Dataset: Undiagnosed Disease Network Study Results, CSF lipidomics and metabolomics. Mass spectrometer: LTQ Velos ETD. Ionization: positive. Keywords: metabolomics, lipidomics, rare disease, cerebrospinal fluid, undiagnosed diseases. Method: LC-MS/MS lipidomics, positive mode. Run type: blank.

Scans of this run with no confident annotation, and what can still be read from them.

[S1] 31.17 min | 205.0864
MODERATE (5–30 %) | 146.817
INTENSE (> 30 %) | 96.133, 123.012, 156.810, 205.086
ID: Tentative composition C12H13O3+. A better scan would help confirm this.

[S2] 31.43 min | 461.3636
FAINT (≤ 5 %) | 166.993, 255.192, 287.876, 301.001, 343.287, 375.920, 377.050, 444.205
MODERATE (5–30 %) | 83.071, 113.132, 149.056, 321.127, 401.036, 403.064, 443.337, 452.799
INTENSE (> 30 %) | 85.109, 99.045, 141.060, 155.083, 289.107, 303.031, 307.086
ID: Tentative composition C29H49O4+. Another ion of the same compound would help confirm this. Much of the strong signal is not assigned to this ion.

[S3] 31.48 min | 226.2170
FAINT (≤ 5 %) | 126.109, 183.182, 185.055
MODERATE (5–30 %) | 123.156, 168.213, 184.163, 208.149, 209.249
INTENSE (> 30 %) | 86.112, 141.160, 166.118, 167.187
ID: Tentative composition C14H28NO+. A better scan would help confirm this. Much of the strong signal is not assigned to this ion.

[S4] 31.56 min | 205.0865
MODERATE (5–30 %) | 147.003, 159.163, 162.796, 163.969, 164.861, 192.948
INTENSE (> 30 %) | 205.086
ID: Tentative composition C12H13O3+. A better scan would help confirm this.

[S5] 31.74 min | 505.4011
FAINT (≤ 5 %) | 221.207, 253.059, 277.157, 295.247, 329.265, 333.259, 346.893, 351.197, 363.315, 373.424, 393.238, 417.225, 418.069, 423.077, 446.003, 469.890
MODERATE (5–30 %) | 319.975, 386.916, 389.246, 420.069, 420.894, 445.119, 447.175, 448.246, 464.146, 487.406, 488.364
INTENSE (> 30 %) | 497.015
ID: Tentative composition C30H53N2O4+. A better scan would help confirm this.

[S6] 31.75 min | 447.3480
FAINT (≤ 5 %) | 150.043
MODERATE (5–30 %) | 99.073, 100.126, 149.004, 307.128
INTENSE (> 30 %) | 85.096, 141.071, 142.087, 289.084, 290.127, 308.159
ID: Tentative composition C28H47O4+. A better scan would help confirm this. Much of the strong signal is not assigned to this ion.

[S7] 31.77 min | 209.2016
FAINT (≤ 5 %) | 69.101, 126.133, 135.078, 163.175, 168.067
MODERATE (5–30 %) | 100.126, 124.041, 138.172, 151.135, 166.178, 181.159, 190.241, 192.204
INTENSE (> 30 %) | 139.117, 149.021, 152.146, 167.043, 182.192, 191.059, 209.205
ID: Tentative composition C13H25N2+. A better scan would help confirm this. Much of the strong signal is not assigned to this ion.

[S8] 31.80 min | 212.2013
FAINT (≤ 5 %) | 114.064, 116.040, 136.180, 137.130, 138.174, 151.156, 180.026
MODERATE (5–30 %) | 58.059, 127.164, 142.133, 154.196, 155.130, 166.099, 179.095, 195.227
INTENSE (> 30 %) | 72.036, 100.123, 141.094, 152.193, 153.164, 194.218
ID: Tentative composition C13H26NO+. Much of the strong signal is not assigned to this ion.

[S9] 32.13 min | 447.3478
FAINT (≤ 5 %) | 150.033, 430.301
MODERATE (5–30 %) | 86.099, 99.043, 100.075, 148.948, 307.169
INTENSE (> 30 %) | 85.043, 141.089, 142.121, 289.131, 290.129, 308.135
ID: Tentative composition C28H47O4+. A better scan would help confirm this. Much of the strong signal is not assigned to this ion.

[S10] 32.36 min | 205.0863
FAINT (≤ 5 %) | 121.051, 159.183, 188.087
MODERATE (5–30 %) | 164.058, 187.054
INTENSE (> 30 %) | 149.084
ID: Tentative composition C12H13O3+. A better scan would help confirm this. Much of the strong signal is not assigned to this ion.

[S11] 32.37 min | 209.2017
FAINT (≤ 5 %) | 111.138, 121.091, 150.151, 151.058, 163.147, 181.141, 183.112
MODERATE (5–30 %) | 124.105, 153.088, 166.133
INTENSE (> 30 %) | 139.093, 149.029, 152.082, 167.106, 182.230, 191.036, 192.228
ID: Tentative composition C13H25N2+. A better scan would help confirm this. Much of the strong signal is not assigned to this ion.

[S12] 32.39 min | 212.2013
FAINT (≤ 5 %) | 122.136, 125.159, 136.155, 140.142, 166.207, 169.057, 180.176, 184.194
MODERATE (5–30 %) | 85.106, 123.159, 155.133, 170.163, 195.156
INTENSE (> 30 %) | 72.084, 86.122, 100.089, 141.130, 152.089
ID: Tentative composition C13H26NO+. Much of the strong signal is not assigned to this ion.

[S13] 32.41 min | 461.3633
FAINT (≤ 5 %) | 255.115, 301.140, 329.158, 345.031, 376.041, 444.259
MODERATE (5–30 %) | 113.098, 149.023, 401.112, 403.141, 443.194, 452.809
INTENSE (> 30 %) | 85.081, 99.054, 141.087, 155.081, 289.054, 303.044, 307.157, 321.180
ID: Tentative composition C29H49O4+. A better scan would help confirm this. Much of the strong signal is not assigned to this ion.

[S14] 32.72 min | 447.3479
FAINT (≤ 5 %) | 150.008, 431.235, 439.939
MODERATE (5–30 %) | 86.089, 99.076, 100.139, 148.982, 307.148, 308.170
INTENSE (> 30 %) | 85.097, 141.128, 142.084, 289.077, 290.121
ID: Tentative composition C28H47O4+. Much of the strong signal is not assigned to this ion.

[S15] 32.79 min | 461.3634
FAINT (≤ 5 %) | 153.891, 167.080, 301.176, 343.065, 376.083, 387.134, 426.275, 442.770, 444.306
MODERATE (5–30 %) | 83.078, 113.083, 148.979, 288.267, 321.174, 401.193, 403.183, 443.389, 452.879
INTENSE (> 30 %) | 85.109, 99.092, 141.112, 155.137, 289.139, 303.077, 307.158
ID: Tentative composition C29H49O4+. A better scan would help confirm this. Much of the strong signal is not assigned to this ion.

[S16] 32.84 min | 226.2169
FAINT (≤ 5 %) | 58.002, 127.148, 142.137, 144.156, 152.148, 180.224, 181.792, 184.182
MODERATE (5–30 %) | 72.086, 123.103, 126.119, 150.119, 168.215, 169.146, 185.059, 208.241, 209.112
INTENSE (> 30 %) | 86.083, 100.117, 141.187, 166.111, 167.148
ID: Tentative composition C14H28NO+. A better scan would help confirm this. Much of the strong signal is not assigned to this ion.

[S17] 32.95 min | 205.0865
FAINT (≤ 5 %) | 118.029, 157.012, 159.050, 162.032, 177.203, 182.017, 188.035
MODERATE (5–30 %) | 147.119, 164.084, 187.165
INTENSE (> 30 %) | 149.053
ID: Tentative composition C12H13O3+. A better scan would help confirm this. Much of the strong signal is not assigned to this ion.

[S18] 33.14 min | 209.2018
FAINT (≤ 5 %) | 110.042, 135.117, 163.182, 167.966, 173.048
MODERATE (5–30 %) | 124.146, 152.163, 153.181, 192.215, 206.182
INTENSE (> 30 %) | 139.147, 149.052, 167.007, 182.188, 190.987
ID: Tentative composition C13H25N2+. A better scan would help confirm this. Much of the strong signal is not assigned to this ion.

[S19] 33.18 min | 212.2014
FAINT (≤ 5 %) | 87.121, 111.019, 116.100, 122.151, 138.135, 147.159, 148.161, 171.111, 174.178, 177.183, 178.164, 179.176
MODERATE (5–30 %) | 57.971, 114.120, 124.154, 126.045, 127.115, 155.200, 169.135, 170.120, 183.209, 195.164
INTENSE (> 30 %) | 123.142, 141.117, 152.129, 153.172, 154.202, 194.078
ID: Tentative composition C13H26NO+. Much of the strong signal is not assigned to this ion.
